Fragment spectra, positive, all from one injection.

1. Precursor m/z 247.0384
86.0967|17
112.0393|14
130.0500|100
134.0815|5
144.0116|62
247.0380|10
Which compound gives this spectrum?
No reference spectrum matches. Ranked ion formulas (unconfirmed): C8H11N2O5S+ 0.76. If right, neutral C8H10N2O5S, [M+H]+. Under C8H11N2O5S+: fragments: 144.0116 C5H6NO2S+, 130.0500 C5H8NO3+, 112.0393 C5H6NO2+. Observed at 0.9 min.

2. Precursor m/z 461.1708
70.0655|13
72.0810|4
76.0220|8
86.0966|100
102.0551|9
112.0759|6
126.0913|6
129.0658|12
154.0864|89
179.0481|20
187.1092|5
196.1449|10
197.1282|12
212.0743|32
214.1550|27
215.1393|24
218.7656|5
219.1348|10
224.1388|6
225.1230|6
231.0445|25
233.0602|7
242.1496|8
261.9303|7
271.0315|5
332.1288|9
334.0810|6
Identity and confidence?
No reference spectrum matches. No confident formula. Fragments with one fitting formula: 154.0864 C8H12NO2+, 129.0658 C5H9N2O2+, 126.0913 C7H12NO+, 112.0759 C6H10NO+, 102.0551 C4H8NO2+, 86.0966 C5H12N+, 70.0655 C4H8N+. Often a marker: 86.0966 (leucine or isoleucine immonium); isomers are possible. Observed at 1.9 min.

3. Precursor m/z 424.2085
70.0656|14 C4H8N+
72.0813|6 C4H10N+
84.0446|6 C4H6NO+
84.0812|5 C5H10N+
86.0967|100 C5H12N+
102.0551|12 C4H8NO2+
136.0755|5 C8H10NO+
182.0808|6 C9H12NO3+
204.0440|4
215.1399|31 C10H19N2O3+
243.1341|22 C11H19N2O4+
247.1089|5 C13H15N2O3+
What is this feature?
Tentatively Ile-Glu-Tyr, CCC(C)C(N)C(=O)NC(CCC(=O)O)C(=O)NC(Cc1ccc(O)cc1)C(=O)O or a related isomer (C20H29N3O7, [M+H]+). Estimated probability 0.52. Observed at 2.3 min.
Possible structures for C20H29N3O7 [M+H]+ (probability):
  Leu-Glu-Tyr, CC(C)CC(N)C(=O)NC(CCC(=O)O)C(=O)NC(Cc1ccc(O)cc1)C(=O)O (0.06)
  Ile-Glu-Tyr, CCC(C)C(N)C(=O)NC(CCC(=O)O)C(=O)NC(Cc1ccc(O)cc1)C(=O)O (0.06)
  none of these (0.88)

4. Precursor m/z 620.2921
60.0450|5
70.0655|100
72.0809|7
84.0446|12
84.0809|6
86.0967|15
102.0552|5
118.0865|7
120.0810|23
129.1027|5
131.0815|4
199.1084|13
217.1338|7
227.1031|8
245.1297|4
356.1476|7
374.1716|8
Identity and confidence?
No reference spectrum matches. No confident formula. Fragments with one fitting formula: 120.0810 C8H10N+, 118.0865 C5H12NO2+, 102.0552 C4H8NO2+, 86.0967 C5H12N+, 84.0809 C5H10N+, 84.0446 C4H6NO+, 72.0809 C4H10N+, 70.0655 C4H8N+. Often a marker: 120.0810 (phenylalanine immonium), 86.0967 (leucine or isoleucine immonium), 70.0655 (proline immonium); isomers are possible. Observed at 2.8 min.

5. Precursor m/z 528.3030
70.0655|100 C4H8N+
86.0965|23 C5H12N+
132.1026|5 C6H14NO2+
141.1023|46 C7H13N2O+
169.0973|70 C8H13N2O2+
201.1236|20 C9H17N2O3+
203.1390|10 C9H19N2O3+
229.1190|6 C10H17N2O4+
300.1914|78 C14H26N3O4+
301.1949|6
326.1711|5 C15H24N3O5+
What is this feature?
C24H42N5O8+; most likely C24H41N5O8 as [M+H]+. No structure assigned. Estimated probability 0.87. Observed at 3.1 min.

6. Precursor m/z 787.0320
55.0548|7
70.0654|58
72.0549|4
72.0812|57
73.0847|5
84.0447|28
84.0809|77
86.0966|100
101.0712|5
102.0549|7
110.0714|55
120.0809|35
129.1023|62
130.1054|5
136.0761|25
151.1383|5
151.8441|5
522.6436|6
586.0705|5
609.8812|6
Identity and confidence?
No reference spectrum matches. No confident formula. Fragments with one fitting formula: 136.0761 C8H10NO+, 129.1023 C6H13N2O+, 120.0809 C8H10N+, 110.0714 C5H8N3+, 102.0549 C4H8NO2+, 101.0712 C4H9N2O+, 86.0966 C5H12N+, 84.0809 C5H10N+, 84.0447 C4H6NO+, 72.0812 C4H10N+, 70.0654 C4H8N+, 55.0548 C4H7+. Often a marker: 136.0761 (tyrosine immonium), 120.0809 (phenylalanine immonium), 110.0714 (histidine immonium); isomers are possible. Observed at 4.2 min.

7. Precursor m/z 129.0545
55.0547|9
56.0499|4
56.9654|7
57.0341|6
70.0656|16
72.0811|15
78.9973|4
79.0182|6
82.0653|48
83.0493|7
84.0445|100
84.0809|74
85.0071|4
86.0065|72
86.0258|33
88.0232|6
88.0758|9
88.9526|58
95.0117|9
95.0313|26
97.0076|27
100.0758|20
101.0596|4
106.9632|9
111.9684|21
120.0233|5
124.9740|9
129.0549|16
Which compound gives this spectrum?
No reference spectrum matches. No confident formula. Fragments with one fitting formula: 84.0445 C4H6NO+, 83.0493 C5H7O+, 57.0341 C3H5O+, 55.0547 C4H7+. Often a marker: 84.0445 (glutamate or glutamine fragment); isomers are possible. Observed at 4.3 min.

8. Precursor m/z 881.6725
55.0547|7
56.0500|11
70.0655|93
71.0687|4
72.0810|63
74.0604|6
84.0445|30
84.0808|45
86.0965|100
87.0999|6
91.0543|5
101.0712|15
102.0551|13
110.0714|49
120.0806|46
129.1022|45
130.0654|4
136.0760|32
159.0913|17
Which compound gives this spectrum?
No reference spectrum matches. No confident formula. Fragments with one fitting formula: 159.0913 C10H11N2+, 136.0760 C8H10NO+, 129.1022 C6H13N2O+, 120.0806 C8H10N+, 110.0714 C5H8N3+, 102.0551 C4H8NO2+, 101.0712 C4H9N2O+, 91.0543 C7H7+, 86.0965 C5H12N+, 84.0808 C5H10N+, 84.0445 C4H6NO+, 74.0604 C3H8NO+, 72.0810 C4H10N+, 70.0655 C4H8N+, 56.0500 C3H6N+, 55.0547 C4H7+. Often a marker: 159.0913 (tryptophan immonium), 136.0760 (tyrosine immonium), 120.0806 (phenylalanine immonium); isomers are possible. Observed at 4.6 min.

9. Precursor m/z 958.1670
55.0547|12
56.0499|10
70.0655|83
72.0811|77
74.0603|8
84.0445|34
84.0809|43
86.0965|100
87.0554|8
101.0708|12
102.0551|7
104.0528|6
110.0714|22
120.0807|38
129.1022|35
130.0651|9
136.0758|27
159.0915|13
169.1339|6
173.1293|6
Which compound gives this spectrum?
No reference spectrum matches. No confident formula. Fragments with one fitting formula: 169.1339 C9H17N2O+, 159.0915 C10H11N2+, 136.0758 C8H10NO+, 130.0651 C9H8N+, 129.1022 C6H13N2O+, 120.0807 C8H10N+, 110.0714 C5H8N3+, 102.0551 C4H8NO2+, 101.0708 C4H9N2O+, 87.0554 C3H7N2O+, 86.0965 C5H12N+, 84.0809 C5H10N+, 84.0445 C4H6NO+, 74.0603 C3H8NO+, 72.0811 C4H10N+, 70.0655 C4H8N+, 56.0499 C3H6N+, 55.0547 C4H7+. Often a marker: 136.0758 (tyrosine immonium), 120.0807 (phenylalanine immonium), 110.0714 (histidine immonium); isomers are possible. Observed at 4.6 min.

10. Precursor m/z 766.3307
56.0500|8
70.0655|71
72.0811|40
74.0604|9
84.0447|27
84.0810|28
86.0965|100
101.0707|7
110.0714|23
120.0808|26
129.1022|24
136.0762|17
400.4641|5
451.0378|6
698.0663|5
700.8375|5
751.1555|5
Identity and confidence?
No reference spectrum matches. No confident formula. Fragments with one fitting formula: 136.0762 C8H10NO+, 129.1022 C6H13N2O+, 120.0808 C8H10N+, 110.0714 C5H8N3+, 101.0707 C4H9N2O+, 86.0965 C5H12N+, 84.0810 C5H10N+, 84.0447 C4H6NO+, 74.0604 C3H8NO+, 72.0811 C4H10N+, 70.0655 C4H8N+, 56.0500 C3H6N+. Often a marker: 136.0762 (tyrosine immonium), 120.0808 (phenylalanine immonium), 110.0714 (histidine immonium); isomers are possible. Observed at 4.7 min.

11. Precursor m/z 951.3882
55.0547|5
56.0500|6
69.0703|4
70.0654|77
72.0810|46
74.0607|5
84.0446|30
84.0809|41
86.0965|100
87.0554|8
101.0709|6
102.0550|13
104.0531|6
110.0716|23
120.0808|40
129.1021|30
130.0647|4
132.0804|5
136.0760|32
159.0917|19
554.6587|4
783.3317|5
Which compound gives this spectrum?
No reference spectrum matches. No confident formula. Fragments with one fitting formula: 159.0917 C10H11N2+, 136.0760 C8H10NO+, 129.1021 C6H13N2O+, 120.0808 C8H10N+, 110.0716 C5H8N3+, 102.0550 C4H8NO2+, 101.0709 C4H9N2O+, 87.0554 C3H7N2O+, 86.0965 C5H12N+, 84.0809 C5H10N+, 84.0446 C4H6NO+, 74.0607 C3H8NO+, 72.0810 C4H10N+, 70.0654 C4H8N+, 56.0500 C3H6N+. Often a marker: 159.0917 (tryptophan immonium), 136.0760 (tyrosine immonium), 120.0808 (phenylalanine immonium); isomers are possible. Observed at 5.0 min.

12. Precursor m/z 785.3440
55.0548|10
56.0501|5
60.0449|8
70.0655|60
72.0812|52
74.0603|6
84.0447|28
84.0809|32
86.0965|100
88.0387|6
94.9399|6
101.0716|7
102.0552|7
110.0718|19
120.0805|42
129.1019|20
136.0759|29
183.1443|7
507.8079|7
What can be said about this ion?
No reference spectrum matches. No confident formula. Fragments with one fitting formula: 136.0759 C8H10NO+, 129.1019 C6H13N2O+, 120.0805 C8H10N+, 110.0718 C5H8N3+, 102.0552 C4H8NO2+, 86.0965 C5H12N+, 84.0809 C5H10N+, 84.0447 C4H6NO+, 74.0603 C3H8NO+, 72.0812 C4H10N+, 70.0655 C4H8N+, 60.0449 C2H6NO+, 56.0501 C3H6N+, 55.0548 C4H7+. Often a marker: 136.0759 (tyrosine immonium), 120.0805 (phenylalanine immonium), 110.0718 (histidine immonium); isomers are possible. Observed at 5.0 min.

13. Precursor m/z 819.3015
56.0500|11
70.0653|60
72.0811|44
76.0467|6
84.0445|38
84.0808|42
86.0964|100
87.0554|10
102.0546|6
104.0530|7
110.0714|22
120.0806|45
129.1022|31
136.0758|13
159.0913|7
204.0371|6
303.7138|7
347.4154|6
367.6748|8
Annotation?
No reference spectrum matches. No confident formula. Fragments with one fitting formula: 159.0913 C10H11N2+, 136.0758 C8H10NO+, 129.1022 C6H13N2O+, 120.0806 C8H10N+, 110.0714 C5H8N3+, 102.0546 C4H8NO2+, 87.0554 C3H7N2O+, 86.0964 C5H12N+, 84.0808 C5H10N+, 84.0445 C4H6NO+, 72.0811 C4H10N+, 70.0653 C4H8N+, 56.0500 C3H6N+. Often a marker: 120.0806 (phenylalanine immonium), 110.0714 (histidine immonium), 86.0964 (leucine or isoleucine immonium); isomers are possible. Observed at 5.1 min.
